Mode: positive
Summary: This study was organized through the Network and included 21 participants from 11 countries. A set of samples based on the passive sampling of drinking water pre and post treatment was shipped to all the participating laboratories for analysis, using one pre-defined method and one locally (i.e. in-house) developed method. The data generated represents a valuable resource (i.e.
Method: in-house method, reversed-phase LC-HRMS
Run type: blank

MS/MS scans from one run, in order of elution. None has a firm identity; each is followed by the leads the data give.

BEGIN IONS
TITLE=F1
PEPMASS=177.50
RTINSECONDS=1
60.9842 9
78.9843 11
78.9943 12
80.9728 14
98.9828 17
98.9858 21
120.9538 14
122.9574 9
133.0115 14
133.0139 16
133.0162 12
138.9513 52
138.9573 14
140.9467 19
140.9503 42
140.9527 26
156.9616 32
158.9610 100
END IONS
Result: Likely inorganic or metal-containing ion. Estimated probability 0.80.

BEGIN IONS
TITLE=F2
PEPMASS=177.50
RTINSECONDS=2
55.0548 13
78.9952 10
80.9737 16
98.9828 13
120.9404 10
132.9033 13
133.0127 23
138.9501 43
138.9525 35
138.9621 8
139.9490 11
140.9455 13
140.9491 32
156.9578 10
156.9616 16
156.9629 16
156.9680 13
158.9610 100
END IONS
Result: Likely inorganic or metal-containing ion. Estimated probability 0.80.

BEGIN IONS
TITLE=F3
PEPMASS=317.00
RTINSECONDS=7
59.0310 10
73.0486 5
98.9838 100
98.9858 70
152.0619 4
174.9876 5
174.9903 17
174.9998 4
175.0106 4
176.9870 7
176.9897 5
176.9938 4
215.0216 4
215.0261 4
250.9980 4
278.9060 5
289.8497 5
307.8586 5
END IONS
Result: Likely inorganic or metal-containing ion. This scan alone may not settle the call. Estimated probability 0.78.

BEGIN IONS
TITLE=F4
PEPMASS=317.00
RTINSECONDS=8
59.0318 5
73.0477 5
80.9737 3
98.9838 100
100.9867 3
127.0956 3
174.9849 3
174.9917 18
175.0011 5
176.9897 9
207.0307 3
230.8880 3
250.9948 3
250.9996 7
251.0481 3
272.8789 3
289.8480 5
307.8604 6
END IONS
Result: Likely inorganic or metal-containing ion. This scan alone may not settle the call. Estimated probability 0.78.

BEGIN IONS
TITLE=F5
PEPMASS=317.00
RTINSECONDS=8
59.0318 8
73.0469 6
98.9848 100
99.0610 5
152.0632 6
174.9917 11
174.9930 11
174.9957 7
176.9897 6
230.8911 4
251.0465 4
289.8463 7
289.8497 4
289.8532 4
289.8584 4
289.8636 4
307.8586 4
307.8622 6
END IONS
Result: Likely inorganic or metal-containing ion. This scan alone may not settle the call. Estimated probability 0.78.

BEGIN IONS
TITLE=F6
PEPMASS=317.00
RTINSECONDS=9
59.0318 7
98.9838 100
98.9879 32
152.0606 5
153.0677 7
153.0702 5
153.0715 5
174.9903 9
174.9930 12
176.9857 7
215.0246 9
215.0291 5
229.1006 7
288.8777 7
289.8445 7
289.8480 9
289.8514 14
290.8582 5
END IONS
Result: Likely inorganic or metal-containing ion. This scan alone may not settle the call. Estimated probability 0.78.

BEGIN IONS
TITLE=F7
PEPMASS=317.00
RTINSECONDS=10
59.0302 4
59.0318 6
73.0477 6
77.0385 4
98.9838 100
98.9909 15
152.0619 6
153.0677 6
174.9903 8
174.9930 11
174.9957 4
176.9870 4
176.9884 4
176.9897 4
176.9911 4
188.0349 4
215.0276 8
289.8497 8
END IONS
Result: Likely inorganic or metal-containing ion. This scan alone may not settle the call. Estimated probability 0.78.

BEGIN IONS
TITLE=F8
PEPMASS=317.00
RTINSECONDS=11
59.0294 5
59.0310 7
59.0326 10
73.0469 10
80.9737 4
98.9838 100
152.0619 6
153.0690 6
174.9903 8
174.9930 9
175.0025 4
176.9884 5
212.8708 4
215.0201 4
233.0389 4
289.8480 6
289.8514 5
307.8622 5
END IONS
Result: Likely inorganic or metal-containing ion. This scan alone may not settle the call. Estimated probability 0.78.

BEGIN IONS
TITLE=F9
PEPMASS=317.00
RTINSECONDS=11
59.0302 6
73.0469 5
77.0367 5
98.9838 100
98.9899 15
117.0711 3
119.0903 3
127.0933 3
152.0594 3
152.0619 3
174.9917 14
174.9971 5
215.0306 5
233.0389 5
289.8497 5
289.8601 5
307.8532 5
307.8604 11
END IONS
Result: Likely inorganic or metal-containing ion. This scan alone may not settle the call. Estimated probability 0.78.

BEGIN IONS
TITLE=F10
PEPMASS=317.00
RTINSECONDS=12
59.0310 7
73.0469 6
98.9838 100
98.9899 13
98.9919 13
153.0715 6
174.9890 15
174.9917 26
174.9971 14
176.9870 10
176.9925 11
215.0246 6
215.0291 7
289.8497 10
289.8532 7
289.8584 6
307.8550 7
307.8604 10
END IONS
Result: Likely inorganic or metal-containing ion. This scan alone may not settle the call. Estimated probability 0.78.

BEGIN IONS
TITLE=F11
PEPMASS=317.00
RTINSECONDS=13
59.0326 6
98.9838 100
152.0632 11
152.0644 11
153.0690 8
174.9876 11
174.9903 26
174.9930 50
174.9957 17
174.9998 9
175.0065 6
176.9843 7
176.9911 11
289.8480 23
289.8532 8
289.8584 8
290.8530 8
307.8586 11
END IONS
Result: Likely inorganic or metal-containing ion. This scan alone may not settle the call. Estimated probability 0.78.

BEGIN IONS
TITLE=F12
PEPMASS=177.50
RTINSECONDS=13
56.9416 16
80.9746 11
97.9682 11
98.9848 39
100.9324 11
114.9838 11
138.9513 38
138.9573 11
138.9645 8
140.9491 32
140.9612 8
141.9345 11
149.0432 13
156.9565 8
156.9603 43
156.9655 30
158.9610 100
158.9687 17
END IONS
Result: Likely inorganic or metal-containing ion. This scan alone may not settle the call. Estimated probability 0.78.

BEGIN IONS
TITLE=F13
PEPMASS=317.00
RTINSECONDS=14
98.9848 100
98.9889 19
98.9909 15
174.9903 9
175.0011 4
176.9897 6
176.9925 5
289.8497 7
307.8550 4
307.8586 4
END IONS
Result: Likely inorganic or metal-containing ion. This scan alone may not settle the call. Estimated probability 0.78.

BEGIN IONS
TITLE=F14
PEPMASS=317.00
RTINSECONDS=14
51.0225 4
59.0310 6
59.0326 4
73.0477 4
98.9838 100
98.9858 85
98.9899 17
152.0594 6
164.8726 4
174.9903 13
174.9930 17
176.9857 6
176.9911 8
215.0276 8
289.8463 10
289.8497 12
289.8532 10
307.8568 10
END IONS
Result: Likely inorganic or metal-containing ion. This scan alone may not settle the call. Estimated probability 0.78.

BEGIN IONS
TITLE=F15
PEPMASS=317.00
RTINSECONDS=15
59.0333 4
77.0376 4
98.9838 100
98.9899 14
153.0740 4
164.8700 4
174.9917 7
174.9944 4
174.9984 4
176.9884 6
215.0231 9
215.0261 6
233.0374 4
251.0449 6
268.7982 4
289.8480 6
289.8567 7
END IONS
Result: Likely inorganic or metal-containing ion. This scan alone may not settle the call. Estimated probability 0.78.
